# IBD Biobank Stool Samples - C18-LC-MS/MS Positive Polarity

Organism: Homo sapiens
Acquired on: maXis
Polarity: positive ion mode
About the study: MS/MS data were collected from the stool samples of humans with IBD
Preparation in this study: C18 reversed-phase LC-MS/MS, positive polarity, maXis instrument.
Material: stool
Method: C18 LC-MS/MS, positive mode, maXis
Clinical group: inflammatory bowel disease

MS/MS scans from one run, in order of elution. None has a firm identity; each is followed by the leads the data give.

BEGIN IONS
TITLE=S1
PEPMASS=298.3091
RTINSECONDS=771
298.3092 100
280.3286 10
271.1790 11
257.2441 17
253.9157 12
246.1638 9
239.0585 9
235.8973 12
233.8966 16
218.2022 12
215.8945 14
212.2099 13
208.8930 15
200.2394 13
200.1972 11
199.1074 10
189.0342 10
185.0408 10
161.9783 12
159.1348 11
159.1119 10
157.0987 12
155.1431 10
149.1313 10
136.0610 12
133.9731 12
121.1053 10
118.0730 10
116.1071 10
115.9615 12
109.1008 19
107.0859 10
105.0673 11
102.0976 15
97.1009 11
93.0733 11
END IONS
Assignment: Ion formula probably C19H40NO+. Some main peaks are unassigned, so the spectrum may be mixed.

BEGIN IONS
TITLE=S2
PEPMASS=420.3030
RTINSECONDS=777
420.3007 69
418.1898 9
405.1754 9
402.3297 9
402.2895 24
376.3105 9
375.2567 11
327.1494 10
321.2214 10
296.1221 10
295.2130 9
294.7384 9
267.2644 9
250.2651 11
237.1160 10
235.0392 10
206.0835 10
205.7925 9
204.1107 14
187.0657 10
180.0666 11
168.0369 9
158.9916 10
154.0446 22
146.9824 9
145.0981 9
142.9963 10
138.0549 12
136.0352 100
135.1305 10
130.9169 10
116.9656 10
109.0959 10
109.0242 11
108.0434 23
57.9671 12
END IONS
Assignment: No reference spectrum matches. No formula scored well. Losses from the precursor: H2O to 402.2895. Small ions: 142.9963 C5H3O5+.

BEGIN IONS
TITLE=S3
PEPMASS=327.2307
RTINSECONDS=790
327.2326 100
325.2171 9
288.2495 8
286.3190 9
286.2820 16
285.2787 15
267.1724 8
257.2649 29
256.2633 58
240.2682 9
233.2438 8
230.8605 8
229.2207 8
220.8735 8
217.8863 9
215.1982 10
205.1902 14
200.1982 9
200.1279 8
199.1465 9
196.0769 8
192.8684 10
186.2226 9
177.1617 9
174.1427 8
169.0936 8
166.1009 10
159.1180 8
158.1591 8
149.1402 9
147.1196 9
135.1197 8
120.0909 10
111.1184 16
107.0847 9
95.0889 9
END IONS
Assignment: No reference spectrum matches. No formula scored well. Small ions: 107.0847 C8H11+.

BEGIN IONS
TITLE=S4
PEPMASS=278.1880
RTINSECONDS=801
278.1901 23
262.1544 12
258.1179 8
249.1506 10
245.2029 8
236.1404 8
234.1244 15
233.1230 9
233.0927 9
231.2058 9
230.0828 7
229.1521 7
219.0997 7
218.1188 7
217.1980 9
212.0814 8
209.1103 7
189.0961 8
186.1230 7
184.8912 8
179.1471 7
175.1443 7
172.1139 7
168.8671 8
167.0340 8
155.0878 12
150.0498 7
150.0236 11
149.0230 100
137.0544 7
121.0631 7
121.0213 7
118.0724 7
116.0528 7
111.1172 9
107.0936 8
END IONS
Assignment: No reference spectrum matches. No formula scored well. Small ions: 111.1172 C8H15+.

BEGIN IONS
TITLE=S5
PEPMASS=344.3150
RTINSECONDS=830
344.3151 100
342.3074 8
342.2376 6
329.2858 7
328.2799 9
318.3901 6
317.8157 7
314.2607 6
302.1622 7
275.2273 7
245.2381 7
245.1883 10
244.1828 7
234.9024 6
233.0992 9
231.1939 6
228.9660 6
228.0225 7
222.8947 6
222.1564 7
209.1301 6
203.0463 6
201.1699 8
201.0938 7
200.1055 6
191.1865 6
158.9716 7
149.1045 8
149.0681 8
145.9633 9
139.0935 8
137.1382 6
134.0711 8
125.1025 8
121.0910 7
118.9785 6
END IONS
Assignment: Ion formula probably C20H42NO3+.

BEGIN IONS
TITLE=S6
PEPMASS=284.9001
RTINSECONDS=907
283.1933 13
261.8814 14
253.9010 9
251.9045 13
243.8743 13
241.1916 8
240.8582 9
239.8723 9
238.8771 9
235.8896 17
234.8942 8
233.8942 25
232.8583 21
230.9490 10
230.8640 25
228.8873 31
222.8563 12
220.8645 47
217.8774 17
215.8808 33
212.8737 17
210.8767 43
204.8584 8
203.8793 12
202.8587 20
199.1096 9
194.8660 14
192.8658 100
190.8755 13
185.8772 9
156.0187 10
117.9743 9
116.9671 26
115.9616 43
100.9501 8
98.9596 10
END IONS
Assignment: Reads as inorganic or metal-containing ion.

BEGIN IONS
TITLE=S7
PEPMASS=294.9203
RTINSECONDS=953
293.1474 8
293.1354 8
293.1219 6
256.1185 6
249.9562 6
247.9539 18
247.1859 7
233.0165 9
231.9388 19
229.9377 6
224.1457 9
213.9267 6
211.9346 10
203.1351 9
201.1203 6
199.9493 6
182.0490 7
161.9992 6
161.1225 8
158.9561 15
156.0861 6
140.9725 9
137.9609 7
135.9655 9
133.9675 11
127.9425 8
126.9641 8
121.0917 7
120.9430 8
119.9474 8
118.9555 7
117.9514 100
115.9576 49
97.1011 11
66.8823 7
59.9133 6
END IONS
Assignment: Reads as inorganic or metal-containing ion. This scan alone may not settle the call.

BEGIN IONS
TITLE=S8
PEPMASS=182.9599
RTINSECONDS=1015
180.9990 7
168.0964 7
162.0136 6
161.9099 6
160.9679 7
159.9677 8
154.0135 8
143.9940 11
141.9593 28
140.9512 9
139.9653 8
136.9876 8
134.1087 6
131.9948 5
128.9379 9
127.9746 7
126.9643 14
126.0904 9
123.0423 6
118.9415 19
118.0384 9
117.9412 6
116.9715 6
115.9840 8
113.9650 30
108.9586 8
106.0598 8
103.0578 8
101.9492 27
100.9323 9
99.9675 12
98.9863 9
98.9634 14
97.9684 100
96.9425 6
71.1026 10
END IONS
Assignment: Reads as inorganic or metal-containing ion.
